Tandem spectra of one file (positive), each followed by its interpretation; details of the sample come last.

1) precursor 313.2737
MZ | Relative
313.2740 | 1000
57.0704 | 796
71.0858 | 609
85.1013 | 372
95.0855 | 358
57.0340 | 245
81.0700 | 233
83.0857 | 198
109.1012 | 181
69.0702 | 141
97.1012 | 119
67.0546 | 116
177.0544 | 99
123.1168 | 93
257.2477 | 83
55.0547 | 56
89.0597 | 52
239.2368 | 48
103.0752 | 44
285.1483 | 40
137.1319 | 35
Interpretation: Peaks explained: 95.0855 C7H11+, 85.1013 C6H13+, 71.0858 C5H11+, 57.0704 C4H9+. Probably MG 16:0, C19H38O4, as [M+H-H2O]+. Observed at 7.7 min.

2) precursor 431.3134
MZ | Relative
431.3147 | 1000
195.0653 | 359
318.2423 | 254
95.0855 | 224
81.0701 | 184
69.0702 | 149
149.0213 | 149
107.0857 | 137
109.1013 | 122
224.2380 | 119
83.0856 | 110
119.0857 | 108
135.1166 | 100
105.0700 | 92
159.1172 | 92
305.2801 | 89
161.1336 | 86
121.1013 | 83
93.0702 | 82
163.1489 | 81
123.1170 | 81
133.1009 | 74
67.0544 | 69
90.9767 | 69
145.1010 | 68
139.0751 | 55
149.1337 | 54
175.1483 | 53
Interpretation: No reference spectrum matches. No formula scored well. Low-mass fragments fit 109.1013 C8H13+, 107.0857 C8H11+, 95.0855 C7H11+, 81.0701 C6H9+, 69.0702 C5H9+. Observed at 7.7 min.

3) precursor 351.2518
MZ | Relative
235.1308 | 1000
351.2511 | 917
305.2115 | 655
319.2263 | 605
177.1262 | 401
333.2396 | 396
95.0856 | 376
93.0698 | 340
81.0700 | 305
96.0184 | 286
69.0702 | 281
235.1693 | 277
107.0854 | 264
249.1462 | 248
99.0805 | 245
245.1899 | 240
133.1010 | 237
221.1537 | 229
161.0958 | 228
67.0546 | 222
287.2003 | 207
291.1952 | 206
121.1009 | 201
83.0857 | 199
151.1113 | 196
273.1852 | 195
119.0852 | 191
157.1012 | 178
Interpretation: Tentative composition C21H35O4+. Another ion of the same compound would help confirm this. Observed at 7.8 min.

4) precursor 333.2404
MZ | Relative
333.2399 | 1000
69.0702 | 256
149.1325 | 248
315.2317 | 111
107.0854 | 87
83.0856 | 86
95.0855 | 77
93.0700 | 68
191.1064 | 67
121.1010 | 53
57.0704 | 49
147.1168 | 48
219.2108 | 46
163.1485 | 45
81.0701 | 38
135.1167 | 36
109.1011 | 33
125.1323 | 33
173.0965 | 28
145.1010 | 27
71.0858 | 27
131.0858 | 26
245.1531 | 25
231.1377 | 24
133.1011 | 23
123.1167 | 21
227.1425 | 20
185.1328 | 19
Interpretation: Tentatively the lipid FA 18:2;O methyl ester (C19H34O3, [M+Na]+). Another ion of the same compound would help confirm this. Observed at 7.9 min.

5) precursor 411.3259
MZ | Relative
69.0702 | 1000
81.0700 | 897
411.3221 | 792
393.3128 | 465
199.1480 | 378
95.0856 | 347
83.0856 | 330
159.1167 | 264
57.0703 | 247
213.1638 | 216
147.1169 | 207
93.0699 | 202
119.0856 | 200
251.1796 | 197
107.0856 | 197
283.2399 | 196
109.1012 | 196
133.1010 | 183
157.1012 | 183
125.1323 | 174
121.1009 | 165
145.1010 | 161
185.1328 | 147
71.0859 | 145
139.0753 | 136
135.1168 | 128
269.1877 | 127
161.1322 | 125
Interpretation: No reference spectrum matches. No formula scored well. Low-mass fragments fit 95.0856 C7H11+, 83.0856 C6H11+, 81.0700 C6H9+, 69.0702 C5H9+, 57.0703 C4H9+. Observed at 7.9 min.

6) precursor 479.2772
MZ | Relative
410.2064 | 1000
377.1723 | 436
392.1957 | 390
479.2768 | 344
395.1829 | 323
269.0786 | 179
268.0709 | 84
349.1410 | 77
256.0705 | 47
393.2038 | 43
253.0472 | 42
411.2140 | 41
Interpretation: Tentative composition C28H40NaO5+. Another ion of the same compound would help confirm this. Observed at 7.9 min.

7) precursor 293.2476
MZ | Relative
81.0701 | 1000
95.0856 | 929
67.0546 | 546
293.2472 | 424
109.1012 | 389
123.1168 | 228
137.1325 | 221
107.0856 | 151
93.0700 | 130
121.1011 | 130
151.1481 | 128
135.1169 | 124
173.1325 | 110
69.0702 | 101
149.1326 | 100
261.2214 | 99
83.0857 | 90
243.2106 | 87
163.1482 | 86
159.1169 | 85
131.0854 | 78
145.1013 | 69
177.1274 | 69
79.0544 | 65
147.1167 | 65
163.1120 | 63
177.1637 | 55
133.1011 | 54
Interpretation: Fragment formulas: 95.0856 C7H11+, 81.0701 C6H9+, 67.0546 C5H7+. Tentatively the lipid FA 18:3 methyl ester (C19H32O2, [M+H]+). Observed at 7.9 min.

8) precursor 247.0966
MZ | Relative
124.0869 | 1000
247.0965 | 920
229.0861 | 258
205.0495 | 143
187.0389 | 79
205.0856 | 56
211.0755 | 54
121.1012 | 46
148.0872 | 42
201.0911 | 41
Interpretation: Fragments: 229.0861 C14H13O3+, 205.0495 C11H9O4+. Likely formula C14H14O4 ([M+H]+, ion C14H15O4+). Observed at 7.9 min.

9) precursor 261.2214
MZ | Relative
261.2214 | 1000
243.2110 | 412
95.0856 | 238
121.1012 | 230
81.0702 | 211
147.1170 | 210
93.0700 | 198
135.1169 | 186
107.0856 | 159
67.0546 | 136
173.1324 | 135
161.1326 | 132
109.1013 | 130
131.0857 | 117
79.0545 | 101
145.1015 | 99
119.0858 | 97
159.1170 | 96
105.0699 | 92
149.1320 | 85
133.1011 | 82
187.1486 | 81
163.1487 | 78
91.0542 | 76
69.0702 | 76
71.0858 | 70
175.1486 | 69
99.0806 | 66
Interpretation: Tentatively the lipid FA 18:3 (C18H30O2, [M+H-H2O]+). Observed at 7.9 min.

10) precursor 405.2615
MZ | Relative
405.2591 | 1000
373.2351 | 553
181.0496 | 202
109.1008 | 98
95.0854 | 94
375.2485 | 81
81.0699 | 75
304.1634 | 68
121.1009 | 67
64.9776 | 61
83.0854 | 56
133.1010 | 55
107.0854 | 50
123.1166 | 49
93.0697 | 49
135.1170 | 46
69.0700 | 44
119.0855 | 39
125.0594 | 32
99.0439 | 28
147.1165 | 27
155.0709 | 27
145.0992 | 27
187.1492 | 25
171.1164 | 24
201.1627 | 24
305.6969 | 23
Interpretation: Tentative composition C22H38NaO5+. Observed at 8.0 min.

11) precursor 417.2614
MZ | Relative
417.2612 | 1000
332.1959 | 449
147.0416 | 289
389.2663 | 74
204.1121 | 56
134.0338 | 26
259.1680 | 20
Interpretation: Tentative composition C23H38NaO5+. This scan alone may not settle the call. Observed at 8.0 min.

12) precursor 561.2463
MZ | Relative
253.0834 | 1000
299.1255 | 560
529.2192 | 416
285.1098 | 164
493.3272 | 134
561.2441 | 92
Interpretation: Peaks explained: 529.2192 C30H34NaO7+, 299.1255 C16H20NaO4+, 253.0834 C14H14NaO3+. Likely formula C31H38O8 ([M+Na]+, ion C31H38NaO8+). Observed at 8.1 min.
Ranked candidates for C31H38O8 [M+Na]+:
0.43 Sterhirsutin G, C=C1C(=O)C(OC(=O)C2(C)CC3CC4C(=O)C(O)=C(COC)C4(C)C3C2)=C2CC3CC(C)(C(=O)O)CC3C12C
0.57 none of these

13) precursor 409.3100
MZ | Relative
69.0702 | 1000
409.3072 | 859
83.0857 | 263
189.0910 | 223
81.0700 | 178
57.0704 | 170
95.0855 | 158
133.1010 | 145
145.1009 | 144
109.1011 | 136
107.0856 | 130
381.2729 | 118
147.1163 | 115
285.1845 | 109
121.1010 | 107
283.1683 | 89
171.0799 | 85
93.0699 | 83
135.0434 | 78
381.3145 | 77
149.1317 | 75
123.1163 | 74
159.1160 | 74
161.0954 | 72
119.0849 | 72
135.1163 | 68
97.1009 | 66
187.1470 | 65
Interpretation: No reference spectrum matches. Ranked ion formulas (unconfirmed): C28H41O2+, score 0.74. Assuming C28H41O2+: main product ions: 189.0910 C12H13O2+, 95.0855 C7H11+, 83.0857 C6H11+, 81.0700 C6H9+, 69.0702 C5H9+, 57.0704 C4H9+. Observed at 8.1 min.

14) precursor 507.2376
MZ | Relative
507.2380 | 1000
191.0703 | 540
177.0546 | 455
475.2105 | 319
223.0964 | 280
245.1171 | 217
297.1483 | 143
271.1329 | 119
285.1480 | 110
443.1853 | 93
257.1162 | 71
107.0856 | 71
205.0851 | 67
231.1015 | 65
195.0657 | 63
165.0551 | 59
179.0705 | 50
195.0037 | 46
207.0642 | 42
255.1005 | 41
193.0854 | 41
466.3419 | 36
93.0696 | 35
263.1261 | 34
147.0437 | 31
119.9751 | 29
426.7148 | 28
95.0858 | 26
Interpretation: Main product ions: 191.0703 C11H11O3+, 177.0546 C10H9O3+. Tentative composition C30H35O7+. Observed at 8.2 min.

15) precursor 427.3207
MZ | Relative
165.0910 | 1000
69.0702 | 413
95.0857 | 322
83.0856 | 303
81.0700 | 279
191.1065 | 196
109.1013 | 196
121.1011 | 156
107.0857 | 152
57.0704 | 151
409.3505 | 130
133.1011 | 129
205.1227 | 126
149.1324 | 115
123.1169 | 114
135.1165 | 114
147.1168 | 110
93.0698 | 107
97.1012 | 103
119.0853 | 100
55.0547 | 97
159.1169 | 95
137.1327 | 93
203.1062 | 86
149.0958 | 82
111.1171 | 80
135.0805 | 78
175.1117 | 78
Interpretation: Ion formula C28H43O3+; adduct and structure open. This scan alone may not settle the call. Observed at 8.2 min.

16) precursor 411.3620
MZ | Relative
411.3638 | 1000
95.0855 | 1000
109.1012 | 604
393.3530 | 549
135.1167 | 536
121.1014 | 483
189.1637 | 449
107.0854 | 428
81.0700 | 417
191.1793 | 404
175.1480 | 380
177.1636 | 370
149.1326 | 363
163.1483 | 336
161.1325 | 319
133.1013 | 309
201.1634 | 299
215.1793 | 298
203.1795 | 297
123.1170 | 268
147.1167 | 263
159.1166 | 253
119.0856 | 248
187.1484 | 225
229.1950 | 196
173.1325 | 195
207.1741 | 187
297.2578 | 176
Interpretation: Fragment formulas: 189.1637 C14H21+, 109.1012 C8H13+, 107.0854 C8H11+, 95.0855 C7H11+. Likely formula C29H46O ([M+H]+, ion C29H47O+). Likely class: Steroids and steroid derivatives. Observed at 8.2 min.

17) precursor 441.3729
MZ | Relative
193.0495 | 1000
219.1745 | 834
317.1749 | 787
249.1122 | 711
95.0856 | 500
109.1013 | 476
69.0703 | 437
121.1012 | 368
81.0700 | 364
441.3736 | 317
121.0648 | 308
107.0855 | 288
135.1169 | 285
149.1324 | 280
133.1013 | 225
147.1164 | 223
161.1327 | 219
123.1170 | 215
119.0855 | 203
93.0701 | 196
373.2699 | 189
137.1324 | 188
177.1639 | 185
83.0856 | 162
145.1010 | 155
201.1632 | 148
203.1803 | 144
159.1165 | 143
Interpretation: Peaks explained: 219.1745 C15H23O+, 109.1013 C8H13+, 95.0856 C7H11+. [M+H]+ of C30H48O2; best candidate, uncertain: 22-Hydoxy-2-hopen-1-one, CC(C)(O)C1CCC2(C)C1CCC1(C)C2CCC2C3(C)C(=O)C=CC(C)(C)C3CCC21C. Observed at 8.2 min.
Ranked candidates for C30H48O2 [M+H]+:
0.55 22-Hydoxy-2-hopen-1-one, CC(C)(O)C1CCC2(C)C1CCC1(C)C2CCC2C3(C)C(=O)C=CC(C)(C)C3CCC21C
0.05 Soyaspongenol C, CC1(C)C=CC2(C)CCC3(C)C(=CCC4C5(C)CCC(O)C(C)(CO)C5CCC43C)C2C1
0.04 Betulinaldehyde, C=C(C)C1CCC2(C=O)CCC3(C)C(CCC4C5(C)CCC(O)C(C)(C)C5CCC43C)C12
0.03 C=C(C=O)C1CCC2(C)CCC3(C)C(CCC4C5(C)CCC(O)C(C)(C)C5CCC43C)C12
0.33 none of these

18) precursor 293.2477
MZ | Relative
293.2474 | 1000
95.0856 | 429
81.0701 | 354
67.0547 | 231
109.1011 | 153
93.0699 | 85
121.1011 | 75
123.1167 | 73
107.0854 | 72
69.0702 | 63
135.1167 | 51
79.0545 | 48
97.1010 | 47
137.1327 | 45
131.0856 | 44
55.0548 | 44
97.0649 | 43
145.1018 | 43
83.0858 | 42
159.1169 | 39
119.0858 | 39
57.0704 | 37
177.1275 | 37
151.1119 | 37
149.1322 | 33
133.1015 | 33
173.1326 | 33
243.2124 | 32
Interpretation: Main product ions: 123.1167 C9H15+, 109.1011 C8H13+, 95.0856 C7H11+, 93.0699 C7H9+, 81.0701 C6H9+, 67.0547 C5H7+. Tentatively the lipid FA 18:3 methyl ester (C19H32O2, [M+H]+). Observed at 8.3 min.

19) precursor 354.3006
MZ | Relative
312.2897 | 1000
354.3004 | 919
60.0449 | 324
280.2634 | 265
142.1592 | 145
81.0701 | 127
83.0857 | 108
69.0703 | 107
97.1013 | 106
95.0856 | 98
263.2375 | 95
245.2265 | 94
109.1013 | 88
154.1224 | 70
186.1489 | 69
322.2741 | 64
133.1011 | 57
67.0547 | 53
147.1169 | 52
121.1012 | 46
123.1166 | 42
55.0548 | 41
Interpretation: Fragments: 312.2897 C19H38NO2+, 280.2634 C18H34NO+, 60.0449 C2H6NO+. Likely formula C21H39NO3 ([M+H]+, ion C21H40NO3+). Likely class: Fatty Acyls. Observed at 8.3 min.
Ranked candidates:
0.18 methyl 10-acetamido-9-hydroxyoctadecanoate, CCCCCCCCC(NC(C)=O)C(O)CCCCCCCC(=O)OC as [M+H-H2O]+
0.08 CCCCCCCCC1N=C(C)OC1CCCCCCCC(=O)OC as [M+H]+
0.07 methyl 8-[(2S,3R)-1-acetyl-3-octylaziridin-2-yl]octanoate, CCCCCCCCC1C(CCCCCCCC(=O)OC)N1C(C)=O as [M+H]+
0.06 CCCCCCCCC1OC(C)=NC1CCCCCCCC(=O)OC as [M+H]+
0.61 none of these

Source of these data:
Source given for the study: environmental samples
Mass spectrometer: Q Exactive
Method: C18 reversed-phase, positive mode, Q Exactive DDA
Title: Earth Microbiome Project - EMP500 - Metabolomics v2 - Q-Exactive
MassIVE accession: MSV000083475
